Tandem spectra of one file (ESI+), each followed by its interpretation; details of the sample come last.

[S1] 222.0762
130.0650,5.0 "C9H8N+"
158.0602,100.0 "C10H8NO+"
159.0443,2.8
159.0637,5.2
159.1211,4.4
163.0754,6.6 "C10H11O2+"
177.1024,4.6
186.0550,33.9 "C11H8NO2+"
205.0973,31.5
205.1313,3.2
Annotation: Tentative composition C11H12NO4+. tR 1.3 min.
Possible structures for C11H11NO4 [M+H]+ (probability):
- 0.06 2-hydroxy-3-(6-hydroxy-1H-indol-3-yl)propanoic acid, O=C(O)C(O)Cc1c[nH]c2cc(O)ccc12
- 0.04 2-(1,3-dihydroxypropan-2-yl)isoindole-1,3-dione, O=C1c2ccccc2C(=O)N1C(CO)CO
- 0.03 Cc1[nH]c(=O)c2c(O)cc(O)cc2c1CO (in silico)
- 0.87 other

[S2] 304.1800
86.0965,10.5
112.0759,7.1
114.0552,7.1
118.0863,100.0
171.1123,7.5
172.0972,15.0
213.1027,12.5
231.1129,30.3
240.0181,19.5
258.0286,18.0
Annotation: Small ions: 118.0863 C5H12NO2+, 114.0552 C5H8NO2+, 112.0759 C6H10NO+, 86.0965 C5H12N+. tR 1.3 min.

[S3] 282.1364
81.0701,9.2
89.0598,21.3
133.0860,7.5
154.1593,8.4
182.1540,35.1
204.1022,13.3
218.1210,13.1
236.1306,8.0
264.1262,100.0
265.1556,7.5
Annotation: Formula candidates: C11H24NO5S+, score 0.83; C14H21ClN3O+, score 0.11. Top candidate: [M+H]+ of C11H23NO5S. Under C11H24NO5S+: assigned ions: 264.1262 C11H22NO4S+, 236.1306 C10H22NO3S+, 218.1210 C10H20NO2S+, 182.1540 C11H20NO+, 154.1593 C10H20N+, 133.0860 C6H13O3+, 89.0598 C4H9O2+, 81.0701 C6H9+. Mass differences fit H2O to 264.1262, CH2O2 + H2O to 218.1210. tR 1.4 min.

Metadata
Source given for the study: environmental samples
Acquired on: Q Exactive
Preparation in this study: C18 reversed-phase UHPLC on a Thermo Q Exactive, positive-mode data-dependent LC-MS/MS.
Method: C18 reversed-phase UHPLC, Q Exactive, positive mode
Project: EMP 500 Metabolomics
Keywords: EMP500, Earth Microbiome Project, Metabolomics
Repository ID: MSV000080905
